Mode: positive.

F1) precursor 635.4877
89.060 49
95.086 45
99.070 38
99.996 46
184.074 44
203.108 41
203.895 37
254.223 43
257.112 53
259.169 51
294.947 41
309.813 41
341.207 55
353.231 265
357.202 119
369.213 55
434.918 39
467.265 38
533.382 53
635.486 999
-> Tentative composition C36H68NaO7+. This scan alone may not settle the call. Retention 3.2 min. Collision energy 35.

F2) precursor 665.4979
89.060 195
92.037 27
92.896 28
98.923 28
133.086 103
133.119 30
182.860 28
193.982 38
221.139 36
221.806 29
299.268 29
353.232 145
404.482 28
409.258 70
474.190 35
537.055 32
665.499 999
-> C37H70NaO8+; most likely C37H70O8 as [M+Na]+. No structure assigned. This scan alone may not settle the call. The spectrum may be mixed. Retention 3.2 min. Collision energy 35.
Annotated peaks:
  m/z 353.232 C20H33O5+
  m/z 409.258 C21H38NaO6+
  m/z 665.499 C37H70NaO8+ (precursor)

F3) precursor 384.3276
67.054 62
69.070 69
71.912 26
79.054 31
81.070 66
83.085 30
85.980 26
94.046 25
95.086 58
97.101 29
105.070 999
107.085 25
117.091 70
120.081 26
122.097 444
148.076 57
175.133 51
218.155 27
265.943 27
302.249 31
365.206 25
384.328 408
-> C26H42NO+; most likely C26H41NO as [M+H]+. No structure assigned. Class: Fatty Acyls. Retention 3.2 min. Collision energy 35.
Annotated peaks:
  m/z 67.054 C5H7+
  m/z 69.070 C5H9+
  m/z 81.070 C6H9+
  m/z 95.086 C7H11+
  m/z 105.070 C8H9+
  m/z 122.097 C8H12N+
  m/z 148.076 C9H10NO+
  m/z 384.328 C26H42NO+ (precursor)

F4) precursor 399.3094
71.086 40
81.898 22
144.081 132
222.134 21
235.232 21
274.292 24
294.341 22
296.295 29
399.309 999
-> Fragments with one fitting formula: 144.081 C10H10N+, 71.086 C5H11+. Retention 3.2 min. Collision energy 35.

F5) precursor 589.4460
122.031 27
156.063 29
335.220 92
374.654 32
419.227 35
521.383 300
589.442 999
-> Formula candidates: C36H61O6+ (score 0.13, explains 55%). Mass differences fit C5H8 to 521.383. Retention 3.2 min. Collision energy 35.

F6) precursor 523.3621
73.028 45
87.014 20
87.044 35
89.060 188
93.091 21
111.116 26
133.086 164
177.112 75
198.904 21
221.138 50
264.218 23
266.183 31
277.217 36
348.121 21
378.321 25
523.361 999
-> Tentative composition C28H52NaO7+. The spectrum may be mixed. Retention 3.2 min. Collision energy 35.
Annotated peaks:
  m/z 73.028 C3H5O2+
  m/z 87.044 C4H7O2+
  m/z 111.116 C8H15+
  m/z 277.217 C18H29O2+
  m/z 523.361 C28H52NaO7+ (precursor)

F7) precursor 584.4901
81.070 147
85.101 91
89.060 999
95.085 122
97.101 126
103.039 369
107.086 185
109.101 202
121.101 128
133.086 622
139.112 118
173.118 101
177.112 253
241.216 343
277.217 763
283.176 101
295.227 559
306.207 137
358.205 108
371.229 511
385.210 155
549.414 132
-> Tentative composition C34H66NO6+. Retention 3.2 min. Collision energy 35.
Annotated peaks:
  m/z 81.070 C6H9+
  m/z 85.101 C6H13+
  m/z 95.085 C7H11+
  m/z 97.101 C7H13+
  m/z 103.039 C4H7O3+
  m/z 107.086 C8H11+
  m/z 109.101 C8H13+
  m/z 121.101 C9H13+
  m/z 139.112 C9H15O+
  m/z 173.118 C9H17O3+
  m/z 241.216 C15H29O2+
  m/z 277.217 C18H29O2+
  m/z 295.227 C18H31O3+
  m/z 306.207 C18H28NO3+

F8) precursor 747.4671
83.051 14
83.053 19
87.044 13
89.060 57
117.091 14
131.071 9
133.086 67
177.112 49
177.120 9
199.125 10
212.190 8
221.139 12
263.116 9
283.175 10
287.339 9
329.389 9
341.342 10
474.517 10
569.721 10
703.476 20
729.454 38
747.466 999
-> Tentatively Nigericin, COC1CC(CC2CCC(C)C(C(C)C(=O)O)O2)OC2(OC(C)(C3CCC(C)(C4OC(C5OC(O)(CO)C(C)CC5C)CC4C)O3)CC2C)C1C or a related isomer (C40H68O11, [M+Na]+). The spectrum may be mixed. Retention 3.2 min. Collision energy 35.
Annotated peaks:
  m/z 87.044 C4H7O2+
  m/z 117.091 C6H13O2+
  m/z 131.071 C6H11O3+
  m/z 283.175 C12H27O7+
  m/z 341.342 C22H45O2+
  m/z 703.476 C39H68NaO9+ loss of CO2
  m/z 729.454 C40H66NaO10+ loss of H2O
  m/z 747.466 C40H68NaO11+ (precursor)
Possible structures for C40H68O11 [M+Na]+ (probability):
  Nigericin, COC1CC(CC2CCC(C)C(C(C)C(=O)O)O2)OC2(OC(C)(C3CCC(C)(C4OC(C5OC(O)(CO)C(C)CC5C)CC4C)O3)CC2C)C1C 0.25
  COC1CC(CC(O)CCC(C)=CC(C)C(=O)O)OC2(OC(C)(C3CCC(C)(C4OC(C5OC(O)(CO)C(C)CC5C)CC4C)O3)CC2C)C1C 0.13
  CC1CC(C)C(O)(CO)OC1C1CC(C)C(C2(C)CCC(C3(C)CC(C)C4(OC(CC5CCC(C)C(C(C)C(=O)O)O5)CC(CO)C4C)O3)O2)O1 0.08
  not listed 0.54

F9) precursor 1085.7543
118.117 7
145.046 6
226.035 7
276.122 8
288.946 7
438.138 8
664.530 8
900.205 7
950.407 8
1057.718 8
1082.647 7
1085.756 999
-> Tentative composition C54H110NaO19+. Another ion of the same compound would help confirm this. Retention 3.2 min. Collision energy 35.

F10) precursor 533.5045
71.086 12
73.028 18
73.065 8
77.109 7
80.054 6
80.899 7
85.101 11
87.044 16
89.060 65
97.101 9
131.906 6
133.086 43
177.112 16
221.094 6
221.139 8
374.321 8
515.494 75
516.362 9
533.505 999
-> Tentative composition C34H65N2O2+. This scan alone may not settle the call. The spectrum may be mixed. Retention 3.2 min. Collision energy 35.
Annotated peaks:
  m/z 71.086 C5H11+
  m/z 73.028 C3H5O2+
  m/z 73.065 C4H9O+
  m/z 85.101 C6H13+
  m/z 87.044 C4H7O2+
  m/z 97.101 C7H13+
  m/z 515.494 C34H63N2O+ loss of H2O
  m/z 533.505 C34H65N2O2+ (precursor)

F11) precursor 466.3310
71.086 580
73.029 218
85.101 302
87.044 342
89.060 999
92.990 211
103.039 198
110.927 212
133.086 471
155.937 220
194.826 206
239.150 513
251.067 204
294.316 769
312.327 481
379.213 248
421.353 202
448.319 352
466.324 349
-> Likely the lipid LPE O-18:1 (C23H48NO6P, [M+H]+). This scan alone may not settle the call. The spectrum may be mixed. Retention 3.2 min. Collision energy 35.
Annotated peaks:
  m/z 71.086 C5H11+
  m/z 73.029 C3H5O2+
  m/z 85.101 C6H13+
  m/z 87.044 C4H7O2+
  m/z 103.039 C4H7O3+
  m/z 294.316 C20H40N+
  m/z 312.327 C20H42NO+
  m/z 448.319 C23H47NO5P+ loss of H2O
  m/z 466.324 C23H49NO6P+ (precursor)

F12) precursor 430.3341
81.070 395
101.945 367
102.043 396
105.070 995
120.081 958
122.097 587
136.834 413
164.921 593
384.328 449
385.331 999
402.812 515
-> Tentative composition C27H44NO3+. This scan alone may not settle the call. Retention 3.2 min. Collision energy 35.
Annotated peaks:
  m/z 81.070 C6H9+
  m/z 105.070 C8H9+
  m/z 120.081 C8H10N+
  m/z 122.097 C8H12N+
  m/z 384.328 C26H42NO+ loss of CH2O2

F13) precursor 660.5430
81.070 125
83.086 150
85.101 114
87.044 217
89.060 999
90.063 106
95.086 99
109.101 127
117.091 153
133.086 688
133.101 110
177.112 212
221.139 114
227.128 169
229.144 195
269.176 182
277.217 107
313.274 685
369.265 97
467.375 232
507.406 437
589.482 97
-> Tentative composition C37H74NO8+. The spectrum may be mixed. Retention 3.3 min. Collision energy 35.
Annotated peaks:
  m/z 81.070 C6H9+
  m/z 83.086 C6H11+
  m/z 85.101 C6H13+
  m/z 87.044 C4H7O2+
  m/z 95.086 C7H11+
  m/z 109.101 C8H13+
  m/z 117.091 C6H13O2+
  m/z 227.128 C12H19O4+
  m/z 229.144 C12H21O4+
  m/z 269.176 C15H25O4+
  m/z 277.217 C18H29O2+
  m/z 313.274 C19H37O3+
  m/z 589.482 C37H65O5+ loss of H9NO3

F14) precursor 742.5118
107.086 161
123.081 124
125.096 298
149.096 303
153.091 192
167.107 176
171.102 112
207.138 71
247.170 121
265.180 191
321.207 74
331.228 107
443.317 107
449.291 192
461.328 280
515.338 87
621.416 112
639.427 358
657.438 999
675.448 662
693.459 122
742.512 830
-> [M+NH4]+ of C40H68O11; best candidate, uncertain: Nigericin, COC1CC(CC2CCC(C)C(C(C)C(=O)O)O2)OC2(OC(C)(C3CCC(C)(C4OC(C5OC(O)(CO)C(C)CC5C)CC4C)O3)CC2C)C1C. Retention 3.3 min. Collision energy 35.
Annotated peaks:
  m/z 107.086 C8H11+
  m/z 123.081 C8H11O+
  m/z 125.096 C8H13O+
  m/z 149.096 C10H13O+
  m/z 153.091 C9H13O2+
  m/z 167.107 C10H15O2+
  m/z 171.102 C9H15O3+
  m/z 207.138 C13H19O2+
  m/z 247.170 C16H23O2+
  m/z 265.180 C16H25O3+
  m/z 321.207 C19H29O4+
  m/z 331.228 C21H31O3+
  m/z 449.291 C26H41O6+
  m/z 461.328 C28H45O5+
  m/z 639.427 C39H59O7+
  m/z 657.438 C39H61O8+ loss of CH11NO3
  m/z 675.448 C39H63O9+ loss of CH9NO2
  m/z 693.459 C39H65O10+ loss of CH7NO
  m/z 742.512 C40H72NO11+ (precursor)
Possible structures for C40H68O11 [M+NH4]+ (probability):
  Nigericin, COC1CC(CC2CCC(C)C(C(C)C(=O)O)O2)OC2(OC(C)(C3CCC(C)(C4OC(C5OC(O)(CO)C(C)CC5C)CC4C)O3)CC2C)C1C 0.52
  Abierixin, COC1CC(CC(O)CCC(C)C=C(C)C(=O)O)OC2(OC(C)(C3CCC(C)(C4OC(C5OC(O)(CO)C(C)CC5C)CC4C)O3)CC2C)C1C 0.14
  not listed 0.34

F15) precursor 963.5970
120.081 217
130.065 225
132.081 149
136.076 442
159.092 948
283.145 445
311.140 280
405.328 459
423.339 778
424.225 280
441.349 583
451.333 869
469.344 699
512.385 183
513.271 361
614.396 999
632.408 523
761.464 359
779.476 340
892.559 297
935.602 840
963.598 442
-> Mass differences fit CO to 935.602. Fragments with one fitting formula: 159.092 C10H11N2+, 136.076 C8H10NO+, 132.081 C9H10N+, 130.065 C9H8N+, 120.081 C8H10N+. Often a marker: 159.092 (tryptophan immonium), 136.076 (tyrosine immonium), 130.065 (indole methylene); isomers are possible. Retention 3.3 min. Collision energy 35.

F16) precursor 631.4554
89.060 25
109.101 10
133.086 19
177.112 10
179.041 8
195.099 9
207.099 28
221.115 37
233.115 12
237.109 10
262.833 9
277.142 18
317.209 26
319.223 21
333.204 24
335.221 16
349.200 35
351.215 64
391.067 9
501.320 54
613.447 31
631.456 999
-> C36H64NaO7+; most likely C36H64O7 as [M+Na]+. No structure assigned. Class: Fatty Acyls. Retention 3.3 min. Collision energy 35.
Annotated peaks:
  m/z 109.101 C8H13+
  m/z 195.099 C9H16NaO3+
  m/z 207.099 C10H16NaO3+
  m/z 221.115 C11H18NaO3+
  m/z 233.115 C12H18NaO3+
  m/z 237.109 C11H18NaO4+
  m/z 277.142 C14H22NaO4+
  m/z 317.209 C18H30NaO3+
  m/z 319.223 C18H32NaO3+
  m/z 333.204 C18H30NaO4+
  m/z 335.221 C20H31O4+
  m/z 351.215 C18H32NaO5+
  m/z 501.320 C28H46NaO6+
  m/z 631.456 C36H64NaO7+ (precursor)
Possible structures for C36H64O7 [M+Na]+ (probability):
  CCCCCCC(O)CC=CCCCCCCCC(=O)OOC(=O)C(=O)CCCCCCC=CCC(O)CCCCCC 0.10
  CCCCCCCCC1OC1CCCCCCCC(=O)OOC(=O)CCCCCCCC1OC1CC1OC1CCCCC (in silico) 0.07
  not listed 0.83

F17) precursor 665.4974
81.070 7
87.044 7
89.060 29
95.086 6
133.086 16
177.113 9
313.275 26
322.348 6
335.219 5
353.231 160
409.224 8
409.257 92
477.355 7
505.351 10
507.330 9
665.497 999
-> C37H70NaO8+; most likely C37H70O8 as [M+Na]+. No structure assigned. Retention 3.3 min. Collision energy 35.
Annotated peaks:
  m/z 81.070 C6H9+
  m/z 87.044 C4H7O2+
  m/z 313.275 C19H37O3+
  m/z 409.257 C21H38NaO6+
  m/z 477.355 C27H50NaO5+
  m/z 505.351 C28H50NaO6+
  m/z 507.330 C27H48NaO7+
  m/z 665.497 C37H70NaO8+ (precursor)

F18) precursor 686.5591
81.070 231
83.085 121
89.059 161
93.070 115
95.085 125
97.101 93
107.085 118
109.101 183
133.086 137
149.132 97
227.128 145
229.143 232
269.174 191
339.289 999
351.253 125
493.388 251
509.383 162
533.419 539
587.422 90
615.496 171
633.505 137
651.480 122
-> Tentative composition C39H76NO8+. The spectrum may be mixed. Retention 3.3 min. Collision energy 35.
Annotated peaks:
  m/z 81.070 C6H9+
  m/z 83.085 C6H11+
  m/z 93.070 C7H9+
  m/z 95.085 C7H11+
  m/z 97.101 C7H13+
  m/z 107.085 C8H11+
  m/z 109.101 C8H13+
  m/z 149.132 C11H17+
  m/z 227.128 C12H19O4+
  m/z 229.143 C12H21O4+
  m/z 269.174 C15H25O4+
  m/z 339.289 C21H39O3+
  m/z 351.253 C21H35O4+
  m/z 615.496 C39H67O5+ loss of H9NO3

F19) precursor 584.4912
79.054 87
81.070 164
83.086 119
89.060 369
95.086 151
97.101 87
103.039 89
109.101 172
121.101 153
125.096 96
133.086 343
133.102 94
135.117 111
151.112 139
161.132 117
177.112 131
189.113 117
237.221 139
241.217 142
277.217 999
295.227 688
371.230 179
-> Tentative composition C34H66NO6+. Retention 3.3 min. Collision energy 35.
Annotated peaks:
  m/z 79.054 C6H7+
  m/z 81.070 C6H9+
  m/z 83.086 C6H11+
  m/z 95.086 C7H11+
  m/z 97.101 C7H13+
  m/z 103.039 C4H7O3+
  m/z 109.101 C8H13+
  m/z 121.101 C9H13+
  m/z 125.096 C8H13O+
  m/z 135.117 C10H15+
  m/z 151.112 C10H15O+
  m/z 161.132 C12H17+
  m/z 189.113 C9H17O4+
  m/z 237.221 C16H29O+
  m/z 241.217 C15H29O2+
  m/z 277.217 C18H29O2+
  m/z 295.227 C18H31O3+

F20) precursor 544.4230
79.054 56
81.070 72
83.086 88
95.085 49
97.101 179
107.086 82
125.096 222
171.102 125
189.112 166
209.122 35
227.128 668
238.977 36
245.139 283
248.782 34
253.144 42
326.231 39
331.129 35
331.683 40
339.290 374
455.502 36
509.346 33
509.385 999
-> Tentative composition C30H58NO7+. Retention 3.3 min. Collision energy 35.
Annotated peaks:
  m/z 79.054 C6H7+
  m/z 81.070 C6H9+
  m/z 83.086 C6H11+
  m/z 95.085 C7H11+
  m/z 97.101 C7H13+
  m/z 107.086 C8H11+
  m/z 125.096 C8H13O+
  m/z 171.102 C9H15O3+
  m/z 189.112 C9H17O4+
  m/z 227.128 C12H19O4+
  m/z 245.139 C12H21O5+
  m/z 253.144 C14H21O4+
  m/z 339.290 C21H39O3+
  m/z 509.385 C30H53O6+ loss of H2O + NH3

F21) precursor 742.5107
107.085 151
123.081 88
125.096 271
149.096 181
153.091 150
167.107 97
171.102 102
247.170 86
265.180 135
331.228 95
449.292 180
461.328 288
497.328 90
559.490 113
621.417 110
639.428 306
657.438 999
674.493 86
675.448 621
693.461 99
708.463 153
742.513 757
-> [M+NH4]+ of C40H68O11; best candidate, uncertain: Nigericin, COC1CC(CC2CCC(C)C(C(C)C(=O)O)O2)OC2(OC(C)(C3CCC(C)(C4OC(C5OC(O)(CO)C(C)CC5C)CC4C)O3)CC2C)C1C. Retention 3.3 min. Collision energy 35.
Annotated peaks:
  m/z 107.085 C8H11+
  m/z 123.081 C8H11O+
  m/z 125.096 C8H13O+
  m/z 149.096 C10H13O+
  m/z 153.091 C9H13O2+
  m/z 167.107 C10H15O2+
  m/z 171.102 C9H15O3+
  m/z 247.170 C16H23O2+
  m/z 265.180 C16H25O3+
  m/z 331.228 C21H31O3+
  m/z 449.292 C26H41O6+
  m/z 461.328 C28H45O5+
  m/z 639.428 C39H59O7+
  m/z 657.438 C39H61O8+ loss of CH11NO3
  m/z 675.448 C39H63O9+ loss of CH9NO2
  m/z 742.513 C40H72NO11+ (precursor)
Possible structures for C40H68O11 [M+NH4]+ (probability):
  Nigericin, COC1CC(CC2CCC(C)C(C(C)C(=O)O)O2)OC2(OC(C)(C3CCC(C)(C4OC(C5OC(O)(CO)C(C)CC5C)CC4C)O3)CC2C)C1C 0.51
  Abierixin, COC1CC(CC(O)CCC(C)C=C(C)C(=O)O)OC2(OC(C)(C3CCC(C)(C4OC(C5OC(O)(CO)C(C)CC5C)CC4C)O3)CC2C)C1C 0.14
  not listed 0.35

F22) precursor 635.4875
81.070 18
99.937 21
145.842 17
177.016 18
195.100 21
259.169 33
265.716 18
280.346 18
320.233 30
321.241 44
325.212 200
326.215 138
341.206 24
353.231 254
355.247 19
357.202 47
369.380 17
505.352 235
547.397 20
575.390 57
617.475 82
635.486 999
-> Tentative composition C36H68NaO7+. Retention 3.3 min. Collision energy 35.
Annotated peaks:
  m/z 81.070 C6H9+
  m/z 195.100 C9H16NaO3+
  m/z 259.169 C17H23O2+
  m/z 321.241 C18H34NaO3+
  m/z 505.352 C28H50NaO6+
  m/z 547.397 C31H56NaO6+ loss of C5H12O
  m/z 617.475 C36H66NaO6+ loss of H2O
  m/z 635.486 C36H68NaO7+ (precursor)

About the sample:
Acquired on: Obitrap ID-X Tribrid
Run type: pooled QC
Method: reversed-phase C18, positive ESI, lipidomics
This injection: material: Bone
Project: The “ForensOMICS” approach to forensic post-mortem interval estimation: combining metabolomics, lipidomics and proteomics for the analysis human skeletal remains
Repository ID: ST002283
